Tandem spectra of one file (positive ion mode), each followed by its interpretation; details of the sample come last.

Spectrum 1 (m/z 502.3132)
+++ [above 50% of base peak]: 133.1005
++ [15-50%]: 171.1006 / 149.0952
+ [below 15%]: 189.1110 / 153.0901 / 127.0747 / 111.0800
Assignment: Likely CCCc1ccc(C2OC(C(O)CO)C3OC(c4ccc(CCC)cc4)OC(CCC)C3O2)cc1 (C29H40O6, [M+NH4]+). Class: Benzene and substituted derivatives. Confidence 0.80. Eluted at 2.1 min. Energy setting: 27.
Fragment ions: 111.0800 C7H11O+ | 127.0747 C7H11O2+ | 133.1005 C10H13+ | 149.0952 C10H13O+ | 153.0901 C9H13O2+ | 171.1006 C9H15O3+ | 189.1110 C9H17O4+
Structure candidates for C29H40O6 [M+NH4]+, most likely first: CCCc1ccc(C2OC(C(O)CO)C3OC(c4ccc(CCC)cc4)OC(CCC)C3O2)cc1 (0.80) | none of these (0.20)

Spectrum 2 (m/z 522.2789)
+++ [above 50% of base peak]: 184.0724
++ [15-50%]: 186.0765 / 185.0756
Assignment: A weak lead: LPS 18:2, C24H44NO9P, [M+H]+. A better scan would help confirm this. Confidence 0.54. The spectrum may be mixed. Eluted at 2.3 min. Energy setting: 27.
Fragment ions: 184.0724 C5H15NO4P+

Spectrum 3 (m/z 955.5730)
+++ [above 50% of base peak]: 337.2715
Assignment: Ion formula probably C46H89N2O14P2+. Class: Glycerophospholipids. Confidence 0.66. Eluted at 2.3 min. Energy setting: 27.

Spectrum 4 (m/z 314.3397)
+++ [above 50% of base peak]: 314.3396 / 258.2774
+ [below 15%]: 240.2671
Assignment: Ion formula probably C20H44NO+. Confidence 0.77. Eluted at 2.1 min. Energy setting: 27.
Fragment ions: 240.2671 C16H34N+ (loss of C4H10O) | 258.2774 C16H36NO+ (loss of C4H8) | 314.3396 precursor

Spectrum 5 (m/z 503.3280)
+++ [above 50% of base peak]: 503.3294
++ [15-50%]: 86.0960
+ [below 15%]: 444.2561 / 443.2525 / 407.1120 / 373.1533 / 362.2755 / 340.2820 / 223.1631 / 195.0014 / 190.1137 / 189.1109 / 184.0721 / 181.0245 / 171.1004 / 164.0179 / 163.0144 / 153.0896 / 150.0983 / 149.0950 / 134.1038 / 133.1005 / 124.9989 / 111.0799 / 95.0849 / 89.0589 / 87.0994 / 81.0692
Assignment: A weak lead: LPC 18:2, C26H50NO7P, [M+H-H2O]+. What was isolated is the M+1 isotope of that ion. Confidence 0.65. Eluted at 2.3 min. Energy setting: 27.

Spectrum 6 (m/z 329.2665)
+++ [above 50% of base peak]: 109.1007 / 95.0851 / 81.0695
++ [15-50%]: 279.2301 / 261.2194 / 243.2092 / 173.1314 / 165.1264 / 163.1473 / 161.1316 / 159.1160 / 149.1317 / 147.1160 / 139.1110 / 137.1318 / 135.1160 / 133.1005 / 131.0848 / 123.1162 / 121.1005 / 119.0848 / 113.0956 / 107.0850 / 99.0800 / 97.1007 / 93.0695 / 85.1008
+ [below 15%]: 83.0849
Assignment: A weak lead: FA 18:1;O2 methyl ester, C19H36O4, [M+H]+. A better scan would help confirm this. Confidence 0.64. Eluted at 2.2 min. Energy setting: 27.
Fragment ions: 81.0695 C6H9+ | 83.0849 C6H11+ | 85.1008 C6H13+ | 93.0695 C7H9+ | 95.0851 C7H11+ | 97.1007 C7H13+ | 99.0800 C6H11O+ | 107.0850 C8H11+ | 109.1007 C8H13+ | 113.0956 C7H13O+ | 119.0848 C9H11+ | 121.1005 C9H13+ | 123.1162 C9H15+ | 131.0848 C10H11+ | 133.1005 C10H13+ | 135.1160 C10H15+ | 137.1318 C10H17+ | 139.1110 C9H15O+ | 147.1160 C11H15+ | 149.1317 C11H17+ | 159.1160 C12H15+ | 161.1316 C12H17+ | 163.1473 C12H19+ | 165.1264 C11H17O+ | 173.1314 C13H17+ | 243.2092 C18H27+ (loss of CH10O4) | 261.2194 C18H29O+ (loss of CH8O3) | 279.2301 C18H31O2+ (loss of CH6O2)

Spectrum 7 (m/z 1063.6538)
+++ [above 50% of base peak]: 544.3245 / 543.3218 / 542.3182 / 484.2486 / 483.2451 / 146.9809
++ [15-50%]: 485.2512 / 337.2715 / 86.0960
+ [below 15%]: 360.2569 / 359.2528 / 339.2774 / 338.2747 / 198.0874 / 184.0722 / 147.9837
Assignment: Ion formula probably C52H100N2NaO14P2+. What was isolated is the M+2 isotope of that ion. Confidence 0.63. Eluted at 2.2 min. Energy setting: 27.

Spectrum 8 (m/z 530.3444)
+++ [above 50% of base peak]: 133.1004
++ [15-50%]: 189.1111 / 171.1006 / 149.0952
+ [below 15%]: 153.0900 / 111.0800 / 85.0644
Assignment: C31H48NO6+; most likely C31H44O6 as [M+NH4]+. No structure assigned. Confidence 0.89. Eluted at 2.2 min. Energy setting: 27.
Fragment ions: 85.0644 C5H9O+ | 111.0800 C7H11O+ | 133.1004 C10H13+ | 149.0952 C10H13O+ | 153.0900 C9H13O2+ | 171.1006 C9H15O3+ | 189.1111 C9H17O4+

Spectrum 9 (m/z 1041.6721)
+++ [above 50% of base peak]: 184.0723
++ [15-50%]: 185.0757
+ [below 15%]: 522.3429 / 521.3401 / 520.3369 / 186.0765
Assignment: Ion formula probably C52H101N2O14P2+. What was isolated is the M+2 isotope of that ion. Confidence 0.56. Eluted at 2.2 min. Energy setting: 27.

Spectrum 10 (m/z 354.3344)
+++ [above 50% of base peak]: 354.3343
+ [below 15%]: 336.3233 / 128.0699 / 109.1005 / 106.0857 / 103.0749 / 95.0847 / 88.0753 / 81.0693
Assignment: Ion formula probably C22H44NO2+. Confidence 0.77. Eluted at 2.2 min. Energy setting: 27.
Fragment ions: 81.0693 C6H9+ | 88.0753 C4H10NO+ | 95.0847 C7H11+ | 103.0749 C5H11O2+ | 106.0857 C4H12NO2+ | 109.1005 C8H13+ | 128.0699 C6H10NO2+ | 336.3233 C22H42NO+ (loss of H2O) | 354.3343 precursor

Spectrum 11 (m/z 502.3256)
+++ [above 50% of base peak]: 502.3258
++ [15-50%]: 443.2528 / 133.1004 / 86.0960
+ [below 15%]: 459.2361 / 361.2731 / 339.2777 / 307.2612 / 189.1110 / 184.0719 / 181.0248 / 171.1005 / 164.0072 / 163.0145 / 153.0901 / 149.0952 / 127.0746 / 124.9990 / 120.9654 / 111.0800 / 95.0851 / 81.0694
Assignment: A weak lead: LPC 18:2, C26H50NO7P, [M+H-H2O]+. Confidence 0.69. Eluted at 2.3 min. Energy setting: 27.
Fragment ions: 81.0694 C6H9+ | 86.0960 C5H12N+ | 95.0851 C7H11+ | 111.0800 C7H11O+ | 124.9990 C2H6O4P+ | 127.0746 C7H11O2+ | 133.1004 C10H13+ | 149.0952 C10H13O+ | 153.0901 C9H13O2+ | 163.0145 C5H8O4P+ | 171.1005 C9H15O3+ | 181.0248 C5H10O5P+ | 184.0719 C5H15NO4P+ | 307.2612 C20H35O2+ | 361.2731 C23H37O3+ | 443.2528 C23H40O6P+ (loss of C3H9N) | 502.3258 precursor

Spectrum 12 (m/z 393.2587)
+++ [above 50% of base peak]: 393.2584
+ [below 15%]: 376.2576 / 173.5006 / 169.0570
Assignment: A weak lead: MG 18:2;O, C21H38O5, [M+Na]+. Another ion of the same compound would help confirm this. Confidence 0.64. Eluted at 2.1 min. Energy setting: 27.

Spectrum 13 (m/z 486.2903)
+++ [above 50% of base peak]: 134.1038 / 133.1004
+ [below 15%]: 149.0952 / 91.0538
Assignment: [M+H]+ of C29H40O6; best candidate, uncertain: CCCc1ccc(C2OC(C(O)CO)C3OC(c4ccc(CCC)cc4)OC(CCC)C3O2)cc1. Class: Benzene and substituted derivatives. What was isolated is the M+1 isotope of that ion. Confidence 0.68. Eluted at 2.2 min. Energy setting: 27.

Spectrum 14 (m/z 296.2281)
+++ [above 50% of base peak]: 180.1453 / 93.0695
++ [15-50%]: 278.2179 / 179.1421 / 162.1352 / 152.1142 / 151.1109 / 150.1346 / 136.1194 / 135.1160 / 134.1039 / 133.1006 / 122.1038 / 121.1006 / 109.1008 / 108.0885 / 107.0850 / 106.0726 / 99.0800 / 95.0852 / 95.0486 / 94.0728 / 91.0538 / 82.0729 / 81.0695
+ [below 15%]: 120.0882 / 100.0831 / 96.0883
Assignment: The ion is C18H31O3+. Class: Fatty Acyls. What was isolated is the M+1 isotope of that ion. Confidence 0.94. Eluted at 2.2 min. Energy setting: 27.

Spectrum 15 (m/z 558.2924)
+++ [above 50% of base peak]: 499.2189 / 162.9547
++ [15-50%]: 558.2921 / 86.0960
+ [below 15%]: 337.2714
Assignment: C26H50KNO7P+; most likely C26H50NO7P as [M+K]+. No structure assigned. Confidence 0.75. Eluted at 2.2 min. Energy setting: 27.
Fragment ions: 86.0960 C5H12N+ | 162.9547 C2H5KO4P+ | 337.2714 C21H37O3+ | 499.2189 C23H41KO7P+ (loss of C3H9N) | 558.2921 precursor

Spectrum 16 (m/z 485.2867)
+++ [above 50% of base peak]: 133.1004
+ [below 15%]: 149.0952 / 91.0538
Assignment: Likely CCCc1ccc(C2OC(C(O)CO)C3OC(c4ccc(CCC)cc4)OC(CCC)C3O2)cc1 (C29H40O6, [M+H]+). Class: Benzene and substituted derivatives. Confidence 0.74. Eluted at 2.1 min. Energy setting: 27.
Fragment ions: 91.0538 C7H7+ benzyl/tropylium | 133.1004 C10H13+ | 149.0952 C10H13O+
Structure candidates for C29H40O6 [M+H]+, most likely first: CCCc1ccc(C2OC(C(O)CO)C3OC(c4ccc(CCC)cc4)OC(CCC)C3O2)cc1 (0.74) | none of these (0.26)

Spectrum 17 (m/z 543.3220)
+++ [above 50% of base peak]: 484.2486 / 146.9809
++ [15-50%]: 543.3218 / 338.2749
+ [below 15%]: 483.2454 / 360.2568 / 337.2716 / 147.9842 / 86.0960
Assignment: Likely the lipid LPC 18:2 (C26H50NO7P, [M+Na]+). What was isolated is the M+1 isotope of that ion. Confidence 0.85. Eluted at 2.2 min. Energy setting: 27.

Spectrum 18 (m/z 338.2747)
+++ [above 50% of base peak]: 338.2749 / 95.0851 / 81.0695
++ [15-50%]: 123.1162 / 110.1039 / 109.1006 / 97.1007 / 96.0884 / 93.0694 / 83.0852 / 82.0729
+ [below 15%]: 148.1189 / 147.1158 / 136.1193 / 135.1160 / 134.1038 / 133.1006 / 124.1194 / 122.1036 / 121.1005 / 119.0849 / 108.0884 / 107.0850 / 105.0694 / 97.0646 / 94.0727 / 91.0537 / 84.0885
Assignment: A weak lead: MG 18:2, C21H38O4, [M+H-H2O]+. What was isolated is the M+1 isotope of that ion. Confidence 0.64. Eluted at 2.3 min. Energy setting: 27.

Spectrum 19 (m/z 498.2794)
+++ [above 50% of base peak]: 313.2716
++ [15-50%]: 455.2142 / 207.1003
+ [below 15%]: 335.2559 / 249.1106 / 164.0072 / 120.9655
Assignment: The ion is C22H45NO9P+. Class: Glycerophospholipids. A better scan would help confirm this. Confidence 0.94. Eluted at 2.1 min. Energy setting: 27.
Fragment ions: 207.1003 C12H15O3+ | 249.1106 C14H17O4+ | 313.2716 C19H37O3+ | 335.2559 C21H35O3+

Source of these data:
Organism: Helicoverpa armigera
MS platform: Thermo Fusion Tribrid Orbitrap
Time: mid response (12-24 h)
Method: positive mode
Medium: artificial diet
Treatment: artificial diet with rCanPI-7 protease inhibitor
Material: whole larvae
Sample: sample source: Mid
Project: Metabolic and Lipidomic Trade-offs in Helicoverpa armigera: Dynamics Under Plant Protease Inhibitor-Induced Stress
